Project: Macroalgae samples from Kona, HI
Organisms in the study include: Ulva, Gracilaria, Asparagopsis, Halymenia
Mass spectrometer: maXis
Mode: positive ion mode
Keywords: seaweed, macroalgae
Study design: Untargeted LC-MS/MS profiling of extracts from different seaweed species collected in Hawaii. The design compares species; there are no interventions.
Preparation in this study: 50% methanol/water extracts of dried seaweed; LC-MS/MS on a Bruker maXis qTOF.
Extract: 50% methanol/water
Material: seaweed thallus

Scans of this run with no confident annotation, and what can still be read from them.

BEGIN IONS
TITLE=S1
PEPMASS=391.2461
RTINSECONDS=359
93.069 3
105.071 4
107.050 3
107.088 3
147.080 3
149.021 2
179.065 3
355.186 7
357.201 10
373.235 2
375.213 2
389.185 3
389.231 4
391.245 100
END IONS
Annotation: Best ion formula, uncertain: C21H36NaO5+. A better scan would help confirm this.

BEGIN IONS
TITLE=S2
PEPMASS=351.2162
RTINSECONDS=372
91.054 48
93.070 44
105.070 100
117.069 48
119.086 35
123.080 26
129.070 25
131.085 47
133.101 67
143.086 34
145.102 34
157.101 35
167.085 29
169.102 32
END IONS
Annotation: Likely formula C20H30O5 ([M+H]+, ion C20H31O5+).
Peak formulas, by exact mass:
  167.085 = C13H11+
  157.101 = C12H13+
  145.102 = C11H13+
  143.086 = C11H11+
  133.101 = C10H13+
  131.085 = C10H11+
  129.070 = C10H9+
  123.080 = C8H11O+
  119.086 = C9H11+
  117.069 = C9H9+
  105.070 = C8H9+
  93.070 = C7H9+
  91.054 = C7H7+
Structure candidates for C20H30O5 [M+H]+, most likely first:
  CC1C2=CC(=O)OC2(O)CC2C1C(O)CC1C(C)(CO)CCCC21C: 0.09
  CCC=CCC1=C(CCCCC(CCC(=O)O)OC(C)=O)CCC1=O: 0.04
  something else: 0.87

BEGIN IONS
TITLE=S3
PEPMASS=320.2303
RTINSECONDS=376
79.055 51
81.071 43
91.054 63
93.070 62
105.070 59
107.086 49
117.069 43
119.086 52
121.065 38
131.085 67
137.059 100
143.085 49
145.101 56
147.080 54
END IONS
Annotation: By mass alone: 119.086 C9H11+, 107.086 C8H11+, 105.070 C8H9+, 93.070 C7H9+, 91.054 C7H7+.

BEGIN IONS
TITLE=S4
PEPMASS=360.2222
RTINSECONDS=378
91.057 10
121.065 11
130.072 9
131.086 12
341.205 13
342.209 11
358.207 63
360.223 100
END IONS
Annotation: Best ion formula, uncertain: C20H32NaO4+. What was isolated is the M+1 isotope of that ion.

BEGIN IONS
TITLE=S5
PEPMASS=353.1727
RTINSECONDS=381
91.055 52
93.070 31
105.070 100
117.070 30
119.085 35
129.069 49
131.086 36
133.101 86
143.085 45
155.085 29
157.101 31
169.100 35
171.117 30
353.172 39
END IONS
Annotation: By mass alone: 171.117 C13H15+, 143.085 C11H11+, 133.101 C10H13+, 131.086 C10H11+, 119.085 C9H11+, 117.070 C9H9+, 105.070 C8H9+, 93.070 C7H9+, 91.055 C7H7+.

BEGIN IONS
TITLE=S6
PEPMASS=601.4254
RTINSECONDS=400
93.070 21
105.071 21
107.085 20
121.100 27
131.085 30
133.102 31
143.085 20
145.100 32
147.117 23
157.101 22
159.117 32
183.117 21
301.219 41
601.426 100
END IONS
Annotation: Composition C40H57O4+; not identified further.
Peak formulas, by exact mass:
  601.426 = C40H57O4+ (precursor)
  183.117 = C14H15+
  159.117 = C12H15+
  157.101 = C12H13+
  147.117 = C11H15+
  143.085 = C11H11+
  133.102 = C10H13+
  131.085 = C10H11+
  107.085 = C8H11+
  105.071 = C8H9+
  93.070 = C7H9+

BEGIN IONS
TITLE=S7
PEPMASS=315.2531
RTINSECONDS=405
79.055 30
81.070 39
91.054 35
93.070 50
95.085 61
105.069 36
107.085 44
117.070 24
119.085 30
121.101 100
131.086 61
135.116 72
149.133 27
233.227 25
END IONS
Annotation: Likely formula C18H34O4 ([M+H]+, ion C18H35O4+).
Peak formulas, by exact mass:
  233.227 = C17H29+ loss of CH6O4
  149.133 = C11H17+
  135.116 = C10H15+
  131.086 = C10H11+
  121.101 = C9H13+
  119.085 = C9H11+
  117.070 = C9H9+
  107.085 = C8H11+
  105.069 = C8H9+
  95.085 = C7H11+
  93.070 = C7H9+
  91.054 = C7H7+
  81.070 = C6H9+
  79.055 = C6H7+

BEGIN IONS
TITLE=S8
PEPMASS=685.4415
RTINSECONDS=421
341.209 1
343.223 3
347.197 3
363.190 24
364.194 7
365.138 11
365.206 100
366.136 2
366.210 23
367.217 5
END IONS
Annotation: Ranked ion formulas (unconfirmed): C39H61N2O8+, score 0.21.

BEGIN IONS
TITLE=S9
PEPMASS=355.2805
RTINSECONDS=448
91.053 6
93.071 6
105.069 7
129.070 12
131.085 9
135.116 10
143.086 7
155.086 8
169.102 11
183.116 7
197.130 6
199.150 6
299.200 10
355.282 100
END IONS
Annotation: By mass alone: 155.086 C12H11+, 143.086 C11H11+, 129.070 C10H9+, 105.069 C8H9+.

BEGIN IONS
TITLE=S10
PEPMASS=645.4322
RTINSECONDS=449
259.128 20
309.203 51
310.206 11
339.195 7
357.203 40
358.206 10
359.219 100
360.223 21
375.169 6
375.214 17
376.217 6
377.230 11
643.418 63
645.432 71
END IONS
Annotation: Best ion formula, uncertain: C36H62NaO8+. A better scan would help confirm this.
Peak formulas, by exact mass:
  645.432 = C36H62NaO8+ (precursor)
  377.230 = C20H34NaO5+
  375.214 = C20H32NaO5+
  359.219 = C20H32NaO4+
  357.203 = C20H30NaO4+
  339.195 = C22H27O3+
  309.203 = C16H30NaO4+

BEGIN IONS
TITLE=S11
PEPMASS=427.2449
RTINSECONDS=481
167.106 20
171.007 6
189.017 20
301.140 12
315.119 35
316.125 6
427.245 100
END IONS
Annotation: Likely formula C24H36O5 ([M+Na]+, ion C24H36NaO5+).

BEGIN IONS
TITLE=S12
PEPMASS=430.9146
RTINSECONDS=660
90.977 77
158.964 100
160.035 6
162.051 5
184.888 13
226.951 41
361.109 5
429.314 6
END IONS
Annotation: Reads as salt cluster ion (C6H6O12Na7+).
